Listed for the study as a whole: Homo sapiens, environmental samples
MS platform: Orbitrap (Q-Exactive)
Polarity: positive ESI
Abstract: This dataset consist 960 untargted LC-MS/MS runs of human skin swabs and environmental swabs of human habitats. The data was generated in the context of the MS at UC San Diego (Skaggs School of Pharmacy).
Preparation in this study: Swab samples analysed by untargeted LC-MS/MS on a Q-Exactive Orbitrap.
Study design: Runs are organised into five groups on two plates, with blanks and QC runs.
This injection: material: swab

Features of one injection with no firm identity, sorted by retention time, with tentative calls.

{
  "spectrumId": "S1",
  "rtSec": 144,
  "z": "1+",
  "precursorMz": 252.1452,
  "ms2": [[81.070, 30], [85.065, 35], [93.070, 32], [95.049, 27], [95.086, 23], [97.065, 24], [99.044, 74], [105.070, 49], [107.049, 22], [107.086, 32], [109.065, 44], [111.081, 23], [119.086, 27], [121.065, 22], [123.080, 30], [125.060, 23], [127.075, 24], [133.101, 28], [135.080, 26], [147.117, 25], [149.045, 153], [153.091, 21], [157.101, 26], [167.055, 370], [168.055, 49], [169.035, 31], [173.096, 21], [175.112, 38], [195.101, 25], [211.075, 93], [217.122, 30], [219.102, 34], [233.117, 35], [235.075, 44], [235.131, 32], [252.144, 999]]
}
Small ions: 157.101 C12H13+, 147.117 C11H15+, 85.065 C5H9O+.

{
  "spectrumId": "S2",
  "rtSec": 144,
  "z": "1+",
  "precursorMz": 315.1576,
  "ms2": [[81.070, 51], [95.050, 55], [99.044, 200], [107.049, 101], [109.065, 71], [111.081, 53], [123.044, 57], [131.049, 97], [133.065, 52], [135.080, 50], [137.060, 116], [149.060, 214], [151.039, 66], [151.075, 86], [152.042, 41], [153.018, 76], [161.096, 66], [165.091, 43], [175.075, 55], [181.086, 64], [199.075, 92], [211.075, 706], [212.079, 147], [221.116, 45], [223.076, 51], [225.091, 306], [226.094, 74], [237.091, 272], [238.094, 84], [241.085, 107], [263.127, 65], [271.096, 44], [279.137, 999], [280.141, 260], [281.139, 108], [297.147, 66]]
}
Ion C19H23O4+, likely [M+H]+ of C19H22O4; structure open. Estimated probability 0.86.
Ranked candidates for C19H22O4 [M+H]+: Oc1ccc2cc1Oc1ccc(cc1)CCC(O)CC(O)CC2: 0.25; Oc1ccc2cc1Oc1ccc(cc1)CCCCC(O)C(O)C2 (in silico): 0.05; something else: 0.70
Annotated peaks: 279.137 C19H19O2+ (2 H2O lost); 271.096 C16H15O4+ (C3H8 lost); 263.127 C15H19O4+ (C4H4 lost); 241.085 C15H13O3+ (C4H10O lost); 237.091 C16H13O2+ (C3H10O2 lost); 225.091 C15H13O2+ (C4H10O2 lost); 221.116 C13H17O3+ (C6H6O lost); 211.075 C14H11O2+; 199.075 C13H11O2+; 181.086 C10H13O3+; 175.075 C11H11O2+; 165.091 C10H13O2+; 161.096 C11H13O+; 153.018 C7H5O4+; 151.075 C9H11O2+; 151.039 C8H7O3+; 149.060 C9H9O2+; 137.060 C8H9O2+; 133.065 C9H9O+; 131.049 C9H7O+; 123.044 C7H7O2+; 111.081 C7H11O+; 109.065 C7H9O+; 107.049 C7H7O+; 99.044 C5H7O2+; 95.050 C6H7O+; 81.070 C6H9+

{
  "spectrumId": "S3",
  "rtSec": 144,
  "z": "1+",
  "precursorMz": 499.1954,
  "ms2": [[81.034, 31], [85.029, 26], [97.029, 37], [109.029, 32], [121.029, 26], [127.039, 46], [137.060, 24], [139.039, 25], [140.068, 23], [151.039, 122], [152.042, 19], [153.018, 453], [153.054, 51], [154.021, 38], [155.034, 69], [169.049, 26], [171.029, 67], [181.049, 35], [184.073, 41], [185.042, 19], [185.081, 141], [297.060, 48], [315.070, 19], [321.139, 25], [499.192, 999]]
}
Ion C25H32NaO9+, likely [M+Na]+ of C25H32O9; structure open. A better scan would help confirm this. Estimated probability 0.79.
Annotated peaks: 499.192 precursor; 297.060 C13H13O8+; 185.081 C9H13O4+; 185.042 C6H10NaO5+; 181.049 C9H9O4+; 171.029 C7H7O5+; 169.049 C8H9O4+; 155.034 C7H7O4+; 153.054 C8H9O3+; 153.018 C7H5O4+; 151.039 C8H7O3+; 139.039 C7H7O3+; 137.060 C8H9O2+; 127.039 C6H7O3+; 121.029 C7H5O2+; 109.029 C6H5O2+; 97.029 C5H5O2+; 85.029 C4H5O2+; 81.034 C5H5O+

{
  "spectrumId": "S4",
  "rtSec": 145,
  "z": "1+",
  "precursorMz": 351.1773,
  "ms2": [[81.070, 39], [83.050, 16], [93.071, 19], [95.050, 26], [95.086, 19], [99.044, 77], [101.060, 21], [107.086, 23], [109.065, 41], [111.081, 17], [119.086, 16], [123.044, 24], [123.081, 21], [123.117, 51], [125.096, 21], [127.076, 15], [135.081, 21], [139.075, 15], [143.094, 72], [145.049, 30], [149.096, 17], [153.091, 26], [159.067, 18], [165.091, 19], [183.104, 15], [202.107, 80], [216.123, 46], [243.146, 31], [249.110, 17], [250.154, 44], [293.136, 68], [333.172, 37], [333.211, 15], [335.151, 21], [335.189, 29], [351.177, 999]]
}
Small ions: 127.076 C7H11O2+, 123.117 C9H15+, 123.044 C7H7O2+, 119.086 C9H11+, 111.081 C7H11O+, 109.065 C7H9O+, 107.086 C8H11+, 101.060 C5H9O2+, 99.044 C5H7O2+, 95.086 C7H11+, 95.050 C6H7O+, 83.050 C5H7O+, 81.070 C6H9+.

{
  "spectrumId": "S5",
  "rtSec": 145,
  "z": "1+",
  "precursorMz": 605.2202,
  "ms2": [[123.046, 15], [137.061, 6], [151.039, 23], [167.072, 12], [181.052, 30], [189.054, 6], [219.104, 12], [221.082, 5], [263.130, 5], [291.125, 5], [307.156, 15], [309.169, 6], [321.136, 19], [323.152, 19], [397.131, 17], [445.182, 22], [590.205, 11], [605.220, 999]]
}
Best ion formula, uncertain: C28H38NaO13+.

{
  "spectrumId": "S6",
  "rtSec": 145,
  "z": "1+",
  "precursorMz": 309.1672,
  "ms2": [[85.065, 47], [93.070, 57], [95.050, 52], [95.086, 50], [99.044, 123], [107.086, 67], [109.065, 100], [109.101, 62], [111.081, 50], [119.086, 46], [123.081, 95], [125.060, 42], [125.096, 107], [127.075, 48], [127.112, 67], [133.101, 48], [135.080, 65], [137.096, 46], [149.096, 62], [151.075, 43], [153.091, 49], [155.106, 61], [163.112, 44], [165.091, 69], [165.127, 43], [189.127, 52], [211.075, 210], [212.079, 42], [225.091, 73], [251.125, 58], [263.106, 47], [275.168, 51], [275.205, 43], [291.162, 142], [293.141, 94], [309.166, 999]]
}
Best ion formula, uncertain: C15H26NaO5+. Possibly formed in the source. Estimated probability 0.81.
Annotated peaks: 309.166 precursor; 251.125 C12H20NaO4+ (C3H6O lost); 189.127 C13H17O+; 165.127 C11H17O+; 165.091 C10H13O2+; 163.112 C11H15O+; 155.106 C9H15O2+; 151.075 C9H11O2+; 137.096 C9H13O+; 127.112 C8H15O+; 127.075 C7H11O2+; 125.060 C7H9O2+; 119.086 C9H11+; 111.081 C7H11O+; 109.101 C8H13+; 109.065 C7H9O+; 107.086 C8H11+; 99.044 C5H7O2+; 95.086 C7H11+; 95.050 C6H7O+; 93.070 C7H9+; 85.065 C5H9O+

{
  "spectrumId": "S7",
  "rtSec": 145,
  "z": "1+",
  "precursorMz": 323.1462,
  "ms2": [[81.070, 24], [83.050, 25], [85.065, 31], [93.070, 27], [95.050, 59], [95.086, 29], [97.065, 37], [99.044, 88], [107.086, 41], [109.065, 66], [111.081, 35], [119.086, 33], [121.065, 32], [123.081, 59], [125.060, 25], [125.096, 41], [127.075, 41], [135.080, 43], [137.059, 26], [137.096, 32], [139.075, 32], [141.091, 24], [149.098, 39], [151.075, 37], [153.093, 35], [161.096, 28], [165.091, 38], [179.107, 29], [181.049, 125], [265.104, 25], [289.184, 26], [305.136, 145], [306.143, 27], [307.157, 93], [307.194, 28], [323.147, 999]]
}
Ion C15H24NaO6+, likely [M+Na]+ of C15H24O6; structure open. A better scan would help confirm this. Estimated probability 0.71.
Annotated peaks: 323.147 precursor; 306.143 C15H23NaO5+•; 305.136 C15H22NaO5+ (H2O lost); 265.104 C12H18NaO5+ (C3H6O lost); 181.049 C9H9O4+; 179.107 C11H15O2+; 165.091 C10H13O2+; 161.096 C11H13O+; 151.075 C9H11O2+; 141.091 C8H13O2+; 139.075 C8H11O2+; 137.096 C9H13O+; 137.059 C8H9O2+; 127.075 C7H11O2+; 125.060 C7H9O2+; 121.065 C8H9O+; 119.086 C9H11+; 111.081 C7H11O+; 109.065 C7H9O+; 107.086 C8H11+; 99.044 C5H7O2+; 97.065 C6H9O+; 95.086 C7H11+; 95.050 C6H7O+; 93.070 C7H9+; 85.065 C5H9O+; 83.050 C5H7O+; 81.070 C6H9+

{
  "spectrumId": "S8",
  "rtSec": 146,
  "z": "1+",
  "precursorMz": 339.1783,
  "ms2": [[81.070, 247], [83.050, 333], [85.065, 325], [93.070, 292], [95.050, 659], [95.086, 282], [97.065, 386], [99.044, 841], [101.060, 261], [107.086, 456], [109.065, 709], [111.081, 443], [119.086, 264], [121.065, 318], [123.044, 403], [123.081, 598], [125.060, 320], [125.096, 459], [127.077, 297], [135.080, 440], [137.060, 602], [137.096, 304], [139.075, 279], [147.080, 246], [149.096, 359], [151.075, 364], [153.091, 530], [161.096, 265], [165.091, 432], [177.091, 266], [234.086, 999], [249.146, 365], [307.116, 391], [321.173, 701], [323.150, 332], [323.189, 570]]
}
Small ions: 137.096 C9H13O+, 125.060 C7H9O2+, 121.065 C8H9O+, 119.086 C9H11+, 111.081 C7H11O+, 109.065 C7H9O+, 107.086 C8H11+, 101.060 C5H9O2+, 99.044 C5H7O2+, 97.065 C6H9O+, 95.086 C7H11+, 95.050 C6H7O+, 93.070 C7H9+, 85.065 C5H9O+, 81.070 C6H9+.
